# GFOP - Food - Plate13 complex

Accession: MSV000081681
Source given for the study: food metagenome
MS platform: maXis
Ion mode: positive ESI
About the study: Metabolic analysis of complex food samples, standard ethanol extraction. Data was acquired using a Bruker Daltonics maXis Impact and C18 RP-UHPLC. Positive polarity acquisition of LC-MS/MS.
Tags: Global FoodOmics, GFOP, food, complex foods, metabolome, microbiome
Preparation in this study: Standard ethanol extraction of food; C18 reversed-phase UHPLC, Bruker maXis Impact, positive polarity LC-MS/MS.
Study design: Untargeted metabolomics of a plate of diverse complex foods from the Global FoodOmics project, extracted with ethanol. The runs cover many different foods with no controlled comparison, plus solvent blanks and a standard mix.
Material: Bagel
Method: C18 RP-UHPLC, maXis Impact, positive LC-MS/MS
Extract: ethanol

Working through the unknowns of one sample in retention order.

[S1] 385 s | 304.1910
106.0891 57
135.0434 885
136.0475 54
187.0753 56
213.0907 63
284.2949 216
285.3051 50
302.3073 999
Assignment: Tentative composition C18H26NO3+. Some main peaks are unassigned, so the spectrum may be mixed.

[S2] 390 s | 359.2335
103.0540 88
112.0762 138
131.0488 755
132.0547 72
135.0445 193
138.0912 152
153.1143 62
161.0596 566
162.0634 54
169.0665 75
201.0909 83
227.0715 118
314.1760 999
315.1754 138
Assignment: Mass differences fit C2H7N to 314.1760. Candidate ion formulas, none certain: C21H31N2O3+, score 0.69. If right, neutral C21H30N2O3, [M+H]+. Assuming C21H31N2O3+: peaks explained: 314.1760 C19H24NO3+, 201.0909 C13H13O2+, 161.0596 C10H9O2+, 138.0912 C8H12NO+, 135.0445 C8H7O2+, 131.0488 C9H7O+, 112.0762 C6H10NO+, 103.0540 C8H7+. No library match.

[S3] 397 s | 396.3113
81.0695 45 C6H9+
85.0277 673 C4H5O2+
86.0310 77
95.0853 43 C7H11+
105.0676 36
109.1018 60 C8H13+
144.1036 138
147.1212 39
161.1295 36
191.1809 34
217.1918 46
227.0720 46
379.3192 42
396.3111 999 C23H42NO4+ precursor
Assignment: A weak lead: CAR 16:2, C23H42NO4, [M]+. This spectrum alone may not be enough to confirm it. Confidence 0.55.

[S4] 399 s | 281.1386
105.0703 101 C8H9+ (loss of C7H12O5)
133.0649 999 C9H9O+ (loss of C6H12O4)
136.9300 62
252.2676 127
264.2688 58
Assignment: Ion C15H21O5+, likely [M+H]+ of C15H20O5; structure open. Confidence 0.70.

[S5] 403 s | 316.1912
69.0713 61
83.0866 63
86.0962 50 C5H12N+
97.1004 72 C7H13+
112.0761 108 C6H10NO+
131.0465 61
133.1053 47
135.0441 999 C8H7O2+ (loss of C11H19NO)
136.0458 81
149.0604 140 C9H9O2+ (loss of C10H17NO)
155.1444 77
187.0772 101
213.0933 63
Assignment: Tentative composition C19H26NO3+. This spectrum alone may not be enough to confirm it. Confidence 0.55.
Chance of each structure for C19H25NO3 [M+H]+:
28% piperettine, O=C(CCCCC=Cc1ccc2c(c1)OCO2)N1CCCCC1
72% not listed

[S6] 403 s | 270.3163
135.0447 42
154.9408 101
156.1742 49 C10H22N+ (loss of C8H18)
158.1894 337 C10H24N+ (loss of C8H16)
172.9545 90
190.9641 126
270.3159 999 C18H40N+ precursor
Assignment: Ion C18H40N+, likely [M]+ of C18H40N; structure open. Likely class: Organonitrogen compounds. Confidence 0.71.
Chance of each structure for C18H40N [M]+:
30% Dimethyldioctylammonium, CCCCCCCC[N+](C)(C)CCCCCCCC
70% not listed

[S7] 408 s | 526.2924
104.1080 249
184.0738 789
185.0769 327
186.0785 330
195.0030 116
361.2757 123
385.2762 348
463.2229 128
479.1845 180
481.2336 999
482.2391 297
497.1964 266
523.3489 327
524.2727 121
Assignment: Ion formula C27H45NO7P+; adduct and structure open. This scan alone may not settle the call.

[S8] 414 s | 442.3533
85.0286 453 C4H5O2+
144.1020 82 C7H14NO2+
145.0488 126 C6H9O4+
166.0561 46
442.3519 999 C25H48NO5+ precursor
Assignment: Ion C25H48NO5+, likely [M+H]+ of C25H47NO5; structure open. Confidence 0.93.
